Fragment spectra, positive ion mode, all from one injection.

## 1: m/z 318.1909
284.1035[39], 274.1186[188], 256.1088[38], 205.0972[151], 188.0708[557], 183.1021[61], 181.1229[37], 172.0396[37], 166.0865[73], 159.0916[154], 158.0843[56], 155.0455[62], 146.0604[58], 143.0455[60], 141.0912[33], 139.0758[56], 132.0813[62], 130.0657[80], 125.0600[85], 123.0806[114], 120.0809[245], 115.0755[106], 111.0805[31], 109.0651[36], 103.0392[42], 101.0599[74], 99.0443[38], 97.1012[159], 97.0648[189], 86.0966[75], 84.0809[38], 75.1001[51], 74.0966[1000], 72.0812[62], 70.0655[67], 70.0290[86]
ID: Ion formula probably C15H28NO6+. This scan alone may not settle the call. It comes off at 131 s.
Fragment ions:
- 183.1021: C10H15O3+
- 166.0865: C9H12NO2+
- 146.0604: C9H8NO+
- 139.0758: C8H11O2+
- 132.0813: C9H10N+
- 130.0657: C9H8N+
- 125.0600: C7H9O2+
- 120.0809: C8H10N+
- 115.0755: C6H11O2+
- 103.0392: C4H7O3+
- 101.0599: C5H9O2+
- 97.1012: C7H13+
- 97.0648: C6H9O+
- 86.0966: C5H12N+
- 74.0966: C4H12N+
- 72.0812: C4H10N+
- 70.0655: C4H8N+
- 70.0290: C3H4NO+

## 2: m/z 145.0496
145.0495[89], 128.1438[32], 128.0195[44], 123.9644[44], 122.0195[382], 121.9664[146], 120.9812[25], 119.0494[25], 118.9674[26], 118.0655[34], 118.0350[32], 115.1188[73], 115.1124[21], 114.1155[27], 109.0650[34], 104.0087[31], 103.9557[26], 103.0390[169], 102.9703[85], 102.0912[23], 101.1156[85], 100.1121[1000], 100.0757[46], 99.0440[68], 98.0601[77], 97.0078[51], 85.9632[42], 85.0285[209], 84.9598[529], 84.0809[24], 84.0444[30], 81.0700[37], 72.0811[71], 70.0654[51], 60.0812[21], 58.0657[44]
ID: Ion formula probably C6H9O4+. Much of the strong signal is not assigned to this ion. It comes off at 127 s.

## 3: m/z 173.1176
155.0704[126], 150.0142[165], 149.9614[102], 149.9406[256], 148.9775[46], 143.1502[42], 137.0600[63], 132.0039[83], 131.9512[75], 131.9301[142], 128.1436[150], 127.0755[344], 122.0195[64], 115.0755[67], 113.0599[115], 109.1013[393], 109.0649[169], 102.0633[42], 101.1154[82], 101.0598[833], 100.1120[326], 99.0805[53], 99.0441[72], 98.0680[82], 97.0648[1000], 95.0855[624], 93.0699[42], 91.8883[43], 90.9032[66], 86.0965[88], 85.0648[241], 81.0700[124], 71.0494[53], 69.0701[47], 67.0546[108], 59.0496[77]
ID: Ion C9H17O3+, likely [M+H]+ of C9H16O3; structure open. It comes off at 126 s.
Fragment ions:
- 127.0755: C7H11O2+
- 115.0755: C6H11O2+
- 113.0599: C6H9O2+
- 109.1013: C8H13+
- 109.0649: C7H9O+
- 101.0598: C5H9O2+
- 99.0805: C6H11O+
- 99.0441: C5H7O2+
- 97.0648: C6H9O+
- 95.0855: C7H11+
- 93.0699: C7H9+
- 85.0648: C5H9O+
- 81.0700: C6H9+
- 71.0494: C4H7O+
- 69.0701: C5H9+
- 67.0546: C5H7+
- 59.0496: C3H7O+

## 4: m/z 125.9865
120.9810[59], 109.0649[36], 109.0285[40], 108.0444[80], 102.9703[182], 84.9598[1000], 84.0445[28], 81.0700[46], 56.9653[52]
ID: Likely calcium adduct ion: CaC3H4NO2+. It comes off at 124 s.

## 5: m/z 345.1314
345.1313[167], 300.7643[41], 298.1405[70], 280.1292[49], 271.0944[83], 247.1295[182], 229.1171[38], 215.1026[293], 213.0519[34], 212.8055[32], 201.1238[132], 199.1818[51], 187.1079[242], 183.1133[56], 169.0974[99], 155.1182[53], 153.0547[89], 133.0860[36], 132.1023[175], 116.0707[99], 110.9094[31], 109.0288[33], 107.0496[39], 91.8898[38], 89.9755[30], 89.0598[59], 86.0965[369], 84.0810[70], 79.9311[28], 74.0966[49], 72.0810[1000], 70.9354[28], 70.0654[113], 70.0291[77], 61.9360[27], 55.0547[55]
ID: By mass alone: 169.0974 C8H13N2O2+, 155.1182 C8H15N2O+, 153.0547 C8H9O3+, 132.1023 C6H14NO2+, 116.0707 C5H10NO2+, 89.0598 C4H9O2+, 86.0965 C5H12N+, 84.0810 C5H10N+, 72.0810 C4H10N+, 70.0654 C4H8N+, 70.0291 C3H4NO+, 55.0547 C4H7+. Possible markers: 86.0965 (leucine or isoleucine immonium). No formula scored well. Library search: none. It comes off at 122 s.

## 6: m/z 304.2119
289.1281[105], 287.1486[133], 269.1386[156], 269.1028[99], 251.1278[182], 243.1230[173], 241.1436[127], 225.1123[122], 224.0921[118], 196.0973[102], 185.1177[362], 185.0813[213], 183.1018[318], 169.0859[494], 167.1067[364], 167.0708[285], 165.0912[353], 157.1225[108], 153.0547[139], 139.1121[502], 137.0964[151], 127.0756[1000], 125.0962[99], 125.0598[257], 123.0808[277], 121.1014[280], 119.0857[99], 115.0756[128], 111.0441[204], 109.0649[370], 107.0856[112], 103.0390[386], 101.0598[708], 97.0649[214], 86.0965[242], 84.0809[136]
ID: Ion formula probably C15H30NO5+. It comes off at 129 s.
Fragment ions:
- 241.1436: C13H21O4+
- 185.1177: C10H17O3+
- 167.1067: C10H15O2+
- 167.0708: C9H11O3+
- 165.0912: C10H13O2+
- 157.1225: C9H17O2+
- 153.0547: C8H9O3+
- 139.1121: C9H15O+
- 137.0964: C9H13O+
- 127.0756: C7H11O2+
- 125.0962: C8H13O+
- 125.0598: C7H9O2+
- 119.0857: C9H11+
- 115.0756: C6H11O2+
- 111.0441: C6H7O2+
- 109.0649: C7H9O+
- 107.0856: C8H11+
- 103.0390: C4H7O3+
- 101.0598: C5H9O2+
- 97.0649: C6H9O+

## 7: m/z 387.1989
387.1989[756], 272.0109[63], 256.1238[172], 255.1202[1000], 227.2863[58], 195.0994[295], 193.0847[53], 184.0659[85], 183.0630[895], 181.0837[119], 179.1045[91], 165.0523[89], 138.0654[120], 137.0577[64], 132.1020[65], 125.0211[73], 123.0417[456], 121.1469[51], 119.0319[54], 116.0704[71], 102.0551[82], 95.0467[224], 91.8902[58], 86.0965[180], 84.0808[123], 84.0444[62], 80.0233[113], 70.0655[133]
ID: By mass alone: 132.1020 C6H14NO2+, 116.0704 C5H10NO2+, 102.0551 C4H8NO2+, 86.0965 C5H12N+, 84.0808 C5H10N+, 84.0444 C4H6NO+, 70.0655 C4H8N+. Possible markers: 86.0965 (leucine or isoleucine immonium). No formula scored well. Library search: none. It comes off at 121 s.

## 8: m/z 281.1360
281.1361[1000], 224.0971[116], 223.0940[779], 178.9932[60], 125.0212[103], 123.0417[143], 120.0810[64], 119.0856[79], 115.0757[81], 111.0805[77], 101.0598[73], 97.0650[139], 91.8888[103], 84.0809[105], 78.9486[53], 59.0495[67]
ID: By mass alone: 120.0810 C8H10N+, 119.0856 C9H11+, 115.0757 C6H11O2+, 111.0805 C7H11O+, 101.0598 C5H9O2+, 97.0650 C6H9O+, 84.0809 C5H10N+, 59.0495 C3H7O+. No formula scored well. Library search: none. It comes off at 127 s.

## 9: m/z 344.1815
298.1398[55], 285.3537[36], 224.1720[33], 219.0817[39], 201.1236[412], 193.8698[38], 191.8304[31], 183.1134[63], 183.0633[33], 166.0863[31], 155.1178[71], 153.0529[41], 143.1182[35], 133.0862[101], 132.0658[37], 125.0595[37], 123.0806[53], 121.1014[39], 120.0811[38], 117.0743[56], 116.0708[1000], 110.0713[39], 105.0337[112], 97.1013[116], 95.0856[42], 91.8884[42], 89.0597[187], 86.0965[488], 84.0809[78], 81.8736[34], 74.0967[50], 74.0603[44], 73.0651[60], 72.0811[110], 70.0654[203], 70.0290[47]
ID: Ion C15H26N3O6+, likely [M+H]+ of C15H25N3O6; structure open. This scan alone may not settle the call. It comes off at 128 s.
Fragment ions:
- 298.1398: C13H20N3O5+
- 201.1236: C9H17N2O3+
- 183.1134: C9H15N2O2+
- 155.1178: C8H15N2O+
- 133.0862: C6H13O3+
- 116.0708: C5H10NO2+
- 105.0337: C7H5O+
- 97.1013: C7H13+
- 95.0856: C7H11+
- 89.0597: C4H9O2+
- 86.0965: C5H12N+
- 84.0809: C5H10N+
- 74.0967: C4H12N+
- 74.0603: C3H8NO+
- 73.0651: C4H9O+
- 72.0811: C4H10N+
- 70.0654: C4H8N+
- 70.0290: C3H4NO+

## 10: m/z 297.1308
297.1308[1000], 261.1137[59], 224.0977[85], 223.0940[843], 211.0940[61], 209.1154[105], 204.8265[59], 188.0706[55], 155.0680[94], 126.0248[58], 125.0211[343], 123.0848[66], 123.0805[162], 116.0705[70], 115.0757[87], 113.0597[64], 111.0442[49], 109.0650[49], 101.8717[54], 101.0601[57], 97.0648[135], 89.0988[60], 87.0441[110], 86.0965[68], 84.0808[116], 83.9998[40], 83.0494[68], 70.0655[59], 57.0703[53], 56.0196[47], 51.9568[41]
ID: By mass alone: 116.0705 C5H10NO2+, 115.0757 C6H11O2+, 113.0597 C6H9O2+, 111.0442 C6H7O2+, 109.0650 C7H9O+, 101.0601 C5H9O2+, 97.0648 C6H9O+, 87.0441 C4H7O2+, 86.0965 C5H12N+, 84.0808 C5H10N+, 83.0494 C5H7O+, 70.0655 C4H8N+, 57.0703 C4H9+. No formula scored well. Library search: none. It comes off at 125 s.

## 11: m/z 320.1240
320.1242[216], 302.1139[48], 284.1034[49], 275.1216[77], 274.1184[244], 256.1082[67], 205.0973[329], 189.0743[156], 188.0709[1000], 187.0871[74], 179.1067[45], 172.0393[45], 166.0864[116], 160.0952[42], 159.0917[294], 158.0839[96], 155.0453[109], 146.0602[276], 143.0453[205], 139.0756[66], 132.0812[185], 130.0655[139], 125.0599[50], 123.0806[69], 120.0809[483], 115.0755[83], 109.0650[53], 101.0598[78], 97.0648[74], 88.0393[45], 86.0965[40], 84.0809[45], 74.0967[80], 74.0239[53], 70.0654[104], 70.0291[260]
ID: Tentatively aspartyltryptophan, NC(CC(=O)O)C(=O)NC(Cc1c[nH]c2ccccc12)C(=O)O or a related isomer (C15H17N3O5, [M+H]+). Class: Carboxylic acids and derivatives. It comes off at 129 s.
Fragment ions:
- 320.1242: C15H18N3O5+ (precursor)
- 302.1139: C15H16N3O4+
- 284.1034: C15H14N3O3+
- 274.1184: C14H16N3O3+
- 256.1082: C14H14N3O2+
- 205.0973: C11H13N2O2+
- 188.0709: C11H10NO2+
- 187.0871: C11H11N2O+
- 179.1067: C11H15O2+
- 172.0393: C10H6NO2+
- 166.0864: C9H12NO2+
- 159.0917: C10H11N2+
- 155.0453: C6H7N2O3+
- 146.0602: C9H8NO+
- 143.0453: C5H7N2O3+
- 139.0756: C8H11O2+
- 132.0812: C9H10N+
- 130.0655: C9H8N+
- 125.0599: C7H9O2+
- 120.0809: C8H10N+
- 115.0755: C6H11O2+
- 109.0650: C7H9O+
- 101.0598: C5H9O2+
- 97.0648: C6H9O+
- 88.0393: C3H6NO2+
- 86.0965: C5H12N+
- 84.0809: C5H10N+
- 74.0967: C4H12N+
- 74.0239: C2H4NO2+
- 70.0654: C4H8N+
- 70.0291: C3H4NO+
Ranked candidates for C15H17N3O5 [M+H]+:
- aspartyltryptophan, NC(CC(=O)O)C(=O)NC(Cc1c[nH]c2ccccc12)C(=O)O (0.34)
- NC(CC(=O)NC(Cc1c[nH]c2ccccc12)C(=O)O)C(=O)O (0.03)
- none of these (0.63)

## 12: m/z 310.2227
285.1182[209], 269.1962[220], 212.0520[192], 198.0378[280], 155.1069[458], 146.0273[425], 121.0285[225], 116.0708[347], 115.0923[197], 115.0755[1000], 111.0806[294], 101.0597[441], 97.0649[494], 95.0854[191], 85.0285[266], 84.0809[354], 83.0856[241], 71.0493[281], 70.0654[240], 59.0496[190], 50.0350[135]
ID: Ion formula probably C14H32NO6+. This scan alone may not settle the call. It comes off at 124 s.
Fragment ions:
- 155.1069: C9H15O2+
- 121.0285: C7H5O2+
- 115.0755: C6H11O2+
- 111.0806: C7H11O+
- 101.0597: C5H9O2+
- 97.0649: C6H9O+
- 95.0854: C7H11+
- 85.0285: C4H5O2+
- 83.0856: C6H11+
- 71.0493: C4H7O+
- 59.0496: C3H7O+

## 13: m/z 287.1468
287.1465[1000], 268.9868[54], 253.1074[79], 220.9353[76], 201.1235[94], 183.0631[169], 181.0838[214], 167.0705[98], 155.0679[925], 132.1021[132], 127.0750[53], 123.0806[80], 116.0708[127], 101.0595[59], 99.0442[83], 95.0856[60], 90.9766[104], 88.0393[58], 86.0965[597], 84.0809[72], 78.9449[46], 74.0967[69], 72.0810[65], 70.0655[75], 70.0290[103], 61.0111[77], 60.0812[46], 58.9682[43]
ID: By mass alone: 132.1021 C6H14NO2+, 127.0750 C7H11O2+, 116.0708 C5H10NO2+, 101.0595 C5H9O2+, 95.0856 C7H11+, 88.0393 C3H6NO2+, 86.0965 C5H12N+, 84.0809 C5H10N+, 74.0967 C4H12N+, 72.0810 C4H10N+, 70.0655 C4H8N+, 70.0290 C3H4NO+. Possible markers: 86.0965 (leucine or isoleucine immonium). No formula scored well. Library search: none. It comes off at 123 s.

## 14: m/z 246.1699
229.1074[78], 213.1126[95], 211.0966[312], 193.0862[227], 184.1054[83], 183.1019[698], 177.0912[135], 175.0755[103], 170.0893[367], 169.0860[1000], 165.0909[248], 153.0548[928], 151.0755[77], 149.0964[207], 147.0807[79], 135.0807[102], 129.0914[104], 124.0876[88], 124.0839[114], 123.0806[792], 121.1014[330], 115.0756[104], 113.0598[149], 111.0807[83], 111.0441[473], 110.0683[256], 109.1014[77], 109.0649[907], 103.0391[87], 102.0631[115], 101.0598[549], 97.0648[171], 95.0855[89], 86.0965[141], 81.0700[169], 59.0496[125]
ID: Ion C12H24NO4+, likely [M+NH4]+ of C12H20O4; structure open. It comes off at 131 s.
Fragment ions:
- 183.1019: C10H15O3+
- 169.0860: C9H13O3+
- 165.0909: C10H13O2+
- 151.0755: C9H11O2+
- 149.0964: C10H13O+
- 147.0807: C10H11O+
- 135.0807: C9H11O+
- 129.0914: C7H13O2+
- 115.0756: C6H11O2+
- 113.0598: C6H9O2+
- 111.0807: C7H11O+
- 111.0441: C6H7O2+
- 109.1014: C8H13+
- 109.0649: C7H9O+
- 103.0391: C4H7O3+
- 101.0598: C5H9O2+
- 97.0648: C6H9O+
- 95.0855: C7H11+
- 81.0700: C6H9+
- 59.0496: C3H7O+

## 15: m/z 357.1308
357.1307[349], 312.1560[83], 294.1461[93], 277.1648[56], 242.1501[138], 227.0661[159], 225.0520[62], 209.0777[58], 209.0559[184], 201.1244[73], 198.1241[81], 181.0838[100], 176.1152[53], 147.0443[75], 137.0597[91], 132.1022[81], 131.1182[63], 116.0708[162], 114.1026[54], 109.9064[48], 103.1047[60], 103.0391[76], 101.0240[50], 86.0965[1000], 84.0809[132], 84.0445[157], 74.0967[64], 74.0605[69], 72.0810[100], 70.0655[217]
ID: By mass alone: 132.1022 C6H14NO2+, 131.1182 C6H15N2O+, 116.0708 C5H10NO2+, 114.1026 C5H12N3+, 103.0391 C4H7O3+, 86.0965 C5H12N+, 84.0809 C5H10N+, 84.0445 C4H6NO+, 74.0967 C4H12N+, 74.0605 C3H8NO+, 72.0810 C4H10N+, 70.0655 C4H8N+. Possible markers: 86.0965 (leucine or isoleucine immonium), 84.0445 (glutamate or glutamine fragment), 70.0655 (proline immonium). No formula scored well. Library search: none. It comes off at 132 s.

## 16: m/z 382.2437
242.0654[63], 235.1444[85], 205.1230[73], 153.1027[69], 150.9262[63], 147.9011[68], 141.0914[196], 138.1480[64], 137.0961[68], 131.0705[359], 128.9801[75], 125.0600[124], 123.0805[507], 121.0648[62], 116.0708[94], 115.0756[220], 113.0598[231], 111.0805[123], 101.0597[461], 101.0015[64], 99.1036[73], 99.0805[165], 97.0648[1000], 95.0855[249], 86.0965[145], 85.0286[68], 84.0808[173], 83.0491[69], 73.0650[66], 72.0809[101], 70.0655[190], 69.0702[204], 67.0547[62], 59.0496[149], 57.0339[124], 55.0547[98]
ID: Ion C17H36NO8+, likely [M+NH4]+ of C17H32O8; structure open. It comes off at 121 s.
Fragment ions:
- 205.1230: C13H17O2+
- 141.0914: C8H13O2+
- 137.0961: C9H13O+
- 131.0705: C6H11O3+
- 125.0600: C7H9O2+
- 121.0648: C8H9O+
- 115.0756: C6H11O2+
- 113.0598: C6H9O2+
- 111.0805: C7H11O+
- 101.0597: C5H9O2+
- 99.0805: C6H11O+
- 97.0648: C6H9O+
- 95.0855: C7H11+
- 85.0286: C4H5O2+
- 83.0491: C5H7O+
- 73.0650: C4H9O+
- 69.0702: C5H9+
- 67.0547: C5H7+
- 59.0496: C3H7O+
- 57.0339: C3H5O+
- 55.0547: C4H7+

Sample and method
Organism: Mus musculus
Mass spectrometer: Q Exactive
Material: feces
Treatment: mono-colonized with Streptococcus mitis
Dataset: Mono-Colonized GF Reporter Mice
Tags: Germ-free, Mouse
